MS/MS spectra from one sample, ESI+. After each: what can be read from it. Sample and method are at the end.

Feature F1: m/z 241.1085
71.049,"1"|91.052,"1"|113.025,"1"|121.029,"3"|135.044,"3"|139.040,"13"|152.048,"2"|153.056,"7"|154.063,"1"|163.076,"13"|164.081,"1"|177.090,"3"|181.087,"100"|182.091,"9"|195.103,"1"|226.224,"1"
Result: [M+H]+ of C12H16O5; best candidate, uncertain: CMPF, CCCc1oc(CCC(=O)O)c(C(=O)O)c1C. Likely class: Fatty Acyls. Confidence 0.68. Eluted at 315 s.
Candidates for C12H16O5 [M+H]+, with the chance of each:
- CMPF, CCCc1oc(CCC(=O)O)c(C(=O)O)c1C: 0.68
- 3-methyl-5-carboxypropyl-2-furanpropanoic acid, Cc1cc(CCCC(=O)O)oc1CCC(=O)O: 0.04
- not listed: 0.28
Annotated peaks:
- 139.040 = C7H7O3+ loss of C5H10O2
- 153.056 = C8H9O3+ loss of C4H8O2
- 163.076 = C10H11O2+ loss of C2H6O3
- 181.087 = C10H13O3+ loss of C2H4O2

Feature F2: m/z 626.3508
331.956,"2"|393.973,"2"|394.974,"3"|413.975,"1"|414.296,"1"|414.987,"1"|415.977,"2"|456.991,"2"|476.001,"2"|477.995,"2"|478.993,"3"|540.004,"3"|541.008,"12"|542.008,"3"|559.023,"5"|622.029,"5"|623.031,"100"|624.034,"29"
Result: Ion formula probably C32H52NO11+. A better scan would help confirm this. Some main peaks are unassigned, so the spectrum may be mixed. Eluted at 300 s.

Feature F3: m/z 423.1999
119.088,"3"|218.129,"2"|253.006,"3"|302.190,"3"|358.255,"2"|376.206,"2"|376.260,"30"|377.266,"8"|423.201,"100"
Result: Ion formula probably C20H32NaO8+. This ion alone may not settle the call. Eluted at 369 s.

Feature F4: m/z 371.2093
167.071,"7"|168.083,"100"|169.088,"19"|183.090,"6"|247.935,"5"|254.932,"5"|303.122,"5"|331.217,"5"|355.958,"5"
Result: Tentative formulas, best first: C20H27N4O3+ (score 0.12, explains 64%). Eluted at 252 s.

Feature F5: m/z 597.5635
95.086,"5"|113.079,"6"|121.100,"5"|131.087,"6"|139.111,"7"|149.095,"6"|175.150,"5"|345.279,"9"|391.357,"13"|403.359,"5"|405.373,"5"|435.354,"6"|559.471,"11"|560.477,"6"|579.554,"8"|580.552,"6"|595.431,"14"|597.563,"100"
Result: Ion formula probably C41H73O2+. Eluted at 568 s.

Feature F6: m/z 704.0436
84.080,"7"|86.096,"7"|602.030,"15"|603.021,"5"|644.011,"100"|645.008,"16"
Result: Fragments with one fitting formula: 86.096 C5H12N+, 84.080 C5H10N+. Eluted at 833 s.

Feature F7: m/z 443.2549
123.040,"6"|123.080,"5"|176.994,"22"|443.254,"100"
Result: Ion formula probably C21H41NaO6P+. Eluted at 535 s.

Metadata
Organism or sample type: Homo sapiens
MS platform: maXis
Material: blood plasma
Clinical group: HIV+, Lifetime MDD
Mdd onset: After HIV
Dataset: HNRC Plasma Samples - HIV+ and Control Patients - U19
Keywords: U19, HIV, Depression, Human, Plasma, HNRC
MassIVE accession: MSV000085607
